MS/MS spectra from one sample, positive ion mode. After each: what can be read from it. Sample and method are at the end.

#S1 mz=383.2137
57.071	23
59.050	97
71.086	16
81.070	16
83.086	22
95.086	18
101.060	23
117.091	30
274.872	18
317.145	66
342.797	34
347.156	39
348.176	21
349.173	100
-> Low-mass fragments fit 117.091 C6H13O2+, 101.060 C5H9O2+, 95.086 C7H11+, 83.086 C6H11+, 81.070 C6H9+, 71.086 C5H11+. Elutes at 41.8 min.

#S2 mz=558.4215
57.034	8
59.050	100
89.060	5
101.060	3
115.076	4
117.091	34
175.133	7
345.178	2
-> [M+NH4]+ of C27H56O10; best candidate, uncertain: PPG (9), CC(O)COC(C)COC(C)COC(C)COC(C)COC(C)COC(C)COC(C)COC(C)CO. Elutes at 41.8 min.
Fragment ions: 175.133 C9H19O3+; 117.091 C6H13O2+; 115.076 C6H11O2+; 89.060 C4H9O2+; 59.050 C3H7O+; 57.034 C3H5O+
Possible structures for C27H56O10 [M+NH4]+ (probability): 58% PPG (9), CC(O)COC(C)COC(C)COC(C)COC(C)COC(C)COC(C)COC(C)COC(C)CO; 42% something else

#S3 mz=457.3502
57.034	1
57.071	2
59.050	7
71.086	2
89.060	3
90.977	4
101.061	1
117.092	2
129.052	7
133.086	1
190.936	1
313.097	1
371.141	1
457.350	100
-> Low-mass fragments fit 133.086 C6H13O3+, 117.092 C6H13O2+, 89.060 C4H9O2+, 71.086 C5H11+. Elutes at 41.8 min.

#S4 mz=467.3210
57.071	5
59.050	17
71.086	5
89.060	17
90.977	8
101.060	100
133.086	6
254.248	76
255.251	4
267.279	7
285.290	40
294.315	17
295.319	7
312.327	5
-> Ion C23H47O9+, likely [M+H]+ of C23H46O9; structure open. Elutes at 41.8 min.

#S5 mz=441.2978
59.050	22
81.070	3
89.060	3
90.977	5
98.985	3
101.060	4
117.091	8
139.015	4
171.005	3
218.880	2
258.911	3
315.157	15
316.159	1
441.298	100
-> Tentatively Diisononyl phthalate, CC(C)CCCCCCOC(=O)c1ccccc1C(=O)OCCCCCCC(C)C or a related isomer (C26H42O4, [M+Na]+). Elutes at 41.8 min.
Fragment ions: 441.298 C26H42NaO4+ (precursor); 315.157 C17H24NaO4+; 117.091 C6H13O2+; 101.060 C5H9O2+; 81.070 C6H9+; 59.050 C3H7O+
Possible structures for C26H42O4 [M+Na]+ (probability): 56% Diisononyl phthalate, CC(C)CCCCCCOC(=O)c1ccccc1C(=O)OCCCCCCC(C)C; 8% Dinonyl phthalate, CCCCCCCCCOC(=O)c1ccccc1C(=O)OCCCCCCCCC; 7% Bis(3,5,5-trimethylhexyl) phthalate, CC(CCOC(=O)c1ccccc1C(=O)OCCC(C)CC(C)(C)C)CC(C)(C)C; 29% something else

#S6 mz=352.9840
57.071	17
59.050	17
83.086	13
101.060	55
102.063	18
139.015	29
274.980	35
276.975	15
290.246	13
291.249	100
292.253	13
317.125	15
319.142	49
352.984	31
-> Low-mass fragments fit 101.060 C5H9O2+, 83.086 C6H11+. Elutes at 41.8 min.

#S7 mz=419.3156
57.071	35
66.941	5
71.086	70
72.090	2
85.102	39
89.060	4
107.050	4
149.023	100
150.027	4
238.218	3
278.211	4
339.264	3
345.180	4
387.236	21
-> Candidate ion formulas, none certain: C26H43O4+ 0.87. If right, neutral C26H42O4, [M+H]+. If C26H43O4+: fragment formulas: 149.023 C8H5O3+, 107.050 C7H7O+, 85.102 C6H13+, 71.086 C5H11+, 57.071 C4H9+. Elutes at 41.8 min.

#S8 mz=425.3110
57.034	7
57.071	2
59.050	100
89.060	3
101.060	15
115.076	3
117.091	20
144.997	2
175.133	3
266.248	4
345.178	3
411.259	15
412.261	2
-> Likely PPG (7), CC(O)COC(C)COC(C)COC(C)COC(C)COC(C)COC(C)CO or a close isomer (C21H44O8, [M+H]+). Elutes at 41.8 min.
Fragment ions: 117.091 C6H13O2+; 101.060 C5H9O2+; 59.050 C3H7O+; 57.034 C3H5O+
Possible structures for C21H44O8 [M+H]+ (probability): 33% PPG (7), CC(O)COC(C)COC(C)COC(C)COC(C)COC(C)COC(C)CO; 6% CC(O)COCC(C)OCC(C)OCC(C)OCC(C)OCC(C)OCC(C)O; 61% something else

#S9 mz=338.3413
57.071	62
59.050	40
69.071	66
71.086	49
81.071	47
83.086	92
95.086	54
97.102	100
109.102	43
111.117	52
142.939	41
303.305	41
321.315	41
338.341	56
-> Mass differences fit H2O + NH3 to 303.305. Low-mass fragments fit 111.117 C8H15+, 109.102 C8H13+, 97.102 C7H13+, 95.086 C7H11+, 83.086 C6H11+, 81.071 C6H9+, 71.086 C5H11+. Elutes at 41.9 min.

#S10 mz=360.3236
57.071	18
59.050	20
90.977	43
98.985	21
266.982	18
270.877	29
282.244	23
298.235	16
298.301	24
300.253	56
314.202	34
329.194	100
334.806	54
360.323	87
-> The ion is C22H43NNaO+. This ion alone may not settle the call. Elutes at 41.9 min.

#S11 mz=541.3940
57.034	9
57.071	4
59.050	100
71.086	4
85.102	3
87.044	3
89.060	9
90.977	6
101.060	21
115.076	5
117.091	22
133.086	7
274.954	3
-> [M+H]+ of C27H56O10; best candidate, uncertain: PPG (9), CC(O)COC(C)COC(C)COC(C)COC(C)COC(C)COC(C)COC(C)COC(C)CO. Elutes at 41.9 min.
Fragment ions: 133.086 C6H13O3+; 117.091 C6H13O2+; 115.076 C6H11O2+; 101.060 C5H9O2+; 89.060 C4H9O2+; 59.050 C3H7O+; 57.071 C4H9+; 57.034 C3H5O+
Possible structures for C27H56O10 [M+H]+ (probability): 63% PPG (9), CC(O)COC(C)COC(C)COC(C)COC(C)COC(C)COC(C)COC(C)COC(C)CO; 37% something else

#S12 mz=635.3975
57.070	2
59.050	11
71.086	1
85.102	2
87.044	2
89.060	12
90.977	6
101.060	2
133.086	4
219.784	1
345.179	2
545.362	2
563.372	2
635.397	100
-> Low-mass fragments fit 101.060 C5H9O2+, 89.060 C4H9O2+, 87.044 C4H7O2+, 85.102 C6H13+, 71.086 C5H11+, 57.070 C4H9+. Elutes at 41.9 min.

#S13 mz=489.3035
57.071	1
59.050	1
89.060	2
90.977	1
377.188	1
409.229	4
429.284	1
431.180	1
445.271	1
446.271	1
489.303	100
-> Tentative composition C23H46NaO9+. This ion alone may not settle the call. Elutes at 41.9 min.

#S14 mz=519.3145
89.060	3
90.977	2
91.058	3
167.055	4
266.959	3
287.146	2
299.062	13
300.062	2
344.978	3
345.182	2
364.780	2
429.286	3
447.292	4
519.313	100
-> Likely siloxane background ion. Elutes at 41.9 min.

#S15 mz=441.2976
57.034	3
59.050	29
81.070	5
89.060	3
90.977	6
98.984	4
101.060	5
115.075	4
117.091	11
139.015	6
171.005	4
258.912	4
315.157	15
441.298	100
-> Tentatively Diisononyl phthalate, CC(C)CCCCCCOC(=O)c1ccccc1C(=O)OCCCCCCC(C)C or a related isomer (C26H42O4, [M+Na]+). Elutes at 41.9 min.
Fragment ions: 441.298 C26H42NaO4+ (precursor); 117.091 C6H13O2+; 115.075 C6H11O2+; 101.060 C5H9O2+; 81.070 C6H9+; 59.050 C3H7O+; 57.034 C3H5O+
Possible structures for C26H42O4 [M+Na]+ (probability): 56% Diisononyl phthalate, CC(C)CCCCCCOC(=O)c1ccccc1C(=O)OCCCCCCC(C)C; 8% Dinonyl phthalate, CCCCCCCCCOC(=O)c1ccccc1C(=O)OCCCCCCCCC; 7% Bis(3,5,5-trimethylhexyl) phthalate, CC(CCOC(=O)c1ccccc1C(=O)OCCC(C)CC(C)(C)C)CC(C)(C)C; 29% something else

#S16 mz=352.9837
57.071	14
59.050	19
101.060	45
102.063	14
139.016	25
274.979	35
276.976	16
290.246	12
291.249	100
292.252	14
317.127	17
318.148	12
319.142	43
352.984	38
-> Low-mass fragments fit 101.060 C5H9O2+. Elutes at 41.9 min.

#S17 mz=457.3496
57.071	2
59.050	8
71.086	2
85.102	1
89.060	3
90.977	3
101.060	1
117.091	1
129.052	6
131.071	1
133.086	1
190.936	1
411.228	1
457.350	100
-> Low-mass fragments fit 133.086 C6H13O3+, 131.071 C6H11O3+, 117.091 C6H13O2+, 101.060 C5H9O2+, 89.060 C4H9O2+, 85.102 C6H13+, 71.086 C5H11+. Elutes at 41.9 min.

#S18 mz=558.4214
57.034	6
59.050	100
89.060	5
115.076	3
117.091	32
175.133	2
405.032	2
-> [M+NH4]+ of C27H56O10; best candidate, uncertain: PPG (9), CC(O)COC(C)COC(C)COC(C)COC(C)COC(C)COC(C)COC(C)COC(C)CO. Elutes at 41.9 min.
Fragment ions: 117.091 C6H13O2+; 89.060 C4H9O2+; 59.050 C3H7O+; 57.034 C3H5O+
Possible structures for C27H56O10 [M+NH4]+ (probability): 58% PPG (9), CC(O)COC(C)COC(C)COC(C)COC(C)COC(C)COC(C)COC(C)COC(C)CO; 42% something else

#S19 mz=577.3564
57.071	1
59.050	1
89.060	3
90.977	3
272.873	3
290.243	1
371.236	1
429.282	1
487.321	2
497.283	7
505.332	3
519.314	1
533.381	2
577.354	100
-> Low-mass fragments fit 89.060 C4H9O2+, 59.050 C3H7O+, 57.071 C4H9+. Elutes at 41.9 min.

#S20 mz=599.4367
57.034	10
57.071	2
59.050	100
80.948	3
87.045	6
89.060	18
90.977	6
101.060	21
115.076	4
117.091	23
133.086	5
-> Tentatively CC(O)COC(C)COC(C)COC(C)COC(C)COCC(C)OCC(C)OCC(C)OCC(C)OCC(C)O or a related isomer (C30H62O11, [M+H]+). Elutes at 41.9 min.
Fragment ions: 133.086 C6H13O3+; 117.091 C6H13O2+; 101.060 C5H9O2+; 89.060 C4H9O2+; 87.045 C4H7O2+; 59.050 C3H7O+; 57.034 C3H5O+
Possible structures for C30H62O11 [M+H]+ (probability): 30% PPG (10), CC(O)COC(C)COC(C)COC(C)COC(C)COC(C)COC(C)COC(C)COC(C)COC(C)CO; 13% CC(O)COC(C)COC(C)COC(C)COC(C)COCC(C)OCC(C)OCC(C)OCC(C)OCC(C)O; 57% something else

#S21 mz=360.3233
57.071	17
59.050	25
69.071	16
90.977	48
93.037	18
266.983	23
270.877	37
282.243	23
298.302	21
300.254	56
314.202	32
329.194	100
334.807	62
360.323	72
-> The ion is C22H43NNaO+. This ion alone may not settle the call. Elutes at 42.0 min.

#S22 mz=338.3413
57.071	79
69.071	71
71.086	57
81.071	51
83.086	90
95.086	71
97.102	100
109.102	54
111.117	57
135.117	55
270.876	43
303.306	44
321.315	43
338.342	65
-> Tentatively the lipid FA 22:1 amide (C22H43NO, [M+H]+). Elutes at 42.0 min.
Fragment ions: 338.342 C22H44NO+ (precursor); 303.306 C22H39+ loss of H2O + NH3; 135.117 C10H15+; 111.117 C8H15+; 109.102 C8H13+; 97.102 C7H13+; 95.086 C7H11+; 83.086 C6H11+; 81.071 C6H9+; 71.086 C5H11+; 69.071 C5H9+; 57.071 C4H9+

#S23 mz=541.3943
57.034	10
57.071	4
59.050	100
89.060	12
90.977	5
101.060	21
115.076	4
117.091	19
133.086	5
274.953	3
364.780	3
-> [M+H]+ of C27H56O10; best candidate, uncertain: PPG (9), CC(O)COC(C)COC(C)COC(C)COC(C)COC(C)COC(C)COC(C)COC(C)CO. Class: Organooxygen compounds. Elutes at 42.0 min.
Fragment ions: 133.086 C6H13O3+; 117.091 C6H13O2+; 101.060 C5H9O2+; 89.060 C4H9O2+; 59.050 C3H7O+; 57.034 C3H5O+
Possible structures for C27H56O10 [M+H]+ (probability): 63% PPG (9), CC(O)COC(C)COC(C)COC(C)COC(C)COC(C)COC(C)COC(C)COC(C)CO; 37% something else

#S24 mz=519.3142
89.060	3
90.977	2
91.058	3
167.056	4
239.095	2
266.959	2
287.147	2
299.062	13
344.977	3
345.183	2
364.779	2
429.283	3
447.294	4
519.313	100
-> Low-mass fragments fit 89.060 C4H9O2+. Elutes at 42.0 min.

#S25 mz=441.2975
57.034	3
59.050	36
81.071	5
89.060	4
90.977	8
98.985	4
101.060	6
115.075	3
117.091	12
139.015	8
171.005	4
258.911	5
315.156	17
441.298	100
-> Tentatively Diisononyl phthalate, CC(C)CCCCCCOC(=O)c1ccccc1C(=O)OCCCCCCC(C)C or a related isomer (C26H42O4, [M+Na]+). Elutes at 42.0 min.
Fragment ions: 441.298 C26H42NaO4+ (precursor); 117.091 C6H13O2+; 115.075 C6H11O2+; 101.060 C5H9O2+; 81.071 C6H9+; 59.050 C3H7O+; 57.034 C3H5O+
Possible structures for C26H42O4 [M+Na]+ (probability): 56% Diisononyl phthalate, CC(C)CCCCCCOC(=O)c1ccccc1C(=O)OCCCCCCC(C)C; 8% Dinonyl phthalate, CCCCCCCCCOC(=O)c1ccccc1C(=O)OCCCCCCCCC; 7% Bis(3,5,5-trimethylhexyl) phthalate, CC(CCOC(=O)c1ccccc1C(=O)OCCC(C)CC(C)(C)C)CC(C)(C)C; 29% something else

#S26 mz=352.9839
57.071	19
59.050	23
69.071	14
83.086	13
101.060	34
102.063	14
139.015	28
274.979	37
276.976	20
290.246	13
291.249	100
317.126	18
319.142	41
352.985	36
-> Low-mass fragments fit 101.060 C5H9O2+, 83.086 C6H11+. Elutes at 42.0 min.

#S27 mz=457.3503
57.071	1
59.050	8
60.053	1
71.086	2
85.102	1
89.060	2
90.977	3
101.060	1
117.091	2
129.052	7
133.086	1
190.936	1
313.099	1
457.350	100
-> Low-mass fragments fit 133.086 C6H13O3+, 117.091 C6H13O2+, 101.060 C5H9O2+, 89.060 C4H9O2+, 85.102 C6H13+, 71.086 C5H11+. Elutes at 42.0 min.

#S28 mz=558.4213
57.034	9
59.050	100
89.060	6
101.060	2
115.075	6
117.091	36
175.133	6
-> [M+NH4]+ of C27H56O10; best candidate, uncertain: PPG (9), CC(O)COC(C)COC(C)COC(C)COC(C)COC(C)COC(C)COC(C)COC(C)CO. Elutes at 42.0 min.
Fragment ions: 175.133 C9H19O3+; 117.091 C6H13O2+; 115.075 C6H11O2+; 89.060 C4H9O2+; 59.050 C3H7O+; 57.034 C3H5O+
Possible structures for C27H56O10 [M+NH4]+ (probability): 58% PPG (9), CC(O)COC(C)COC(C)COC(C)COC(C)COC(C)COC(C)COC(C)COC(C)CO; 42% something else

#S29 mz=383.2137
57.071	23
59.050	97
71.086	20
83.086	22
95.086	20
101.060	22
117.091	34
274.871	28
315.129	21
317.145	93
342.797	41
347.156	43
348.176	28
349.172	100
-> Low-mass fragments fit 117.091 C6H13O2+, 101.060 C5H9O2+, 95.086 C7H11+, 83.086 C6H11+, 71.086 C5H11+. Elutes at 42.0 min.

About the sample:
Source: Bathymodiolus gladius
MS platform: Q Exactive
Preparation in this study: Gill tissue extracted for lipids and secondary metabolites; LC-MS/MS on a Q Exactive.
Material: gill tissue
Project: Bathymodiolus comp
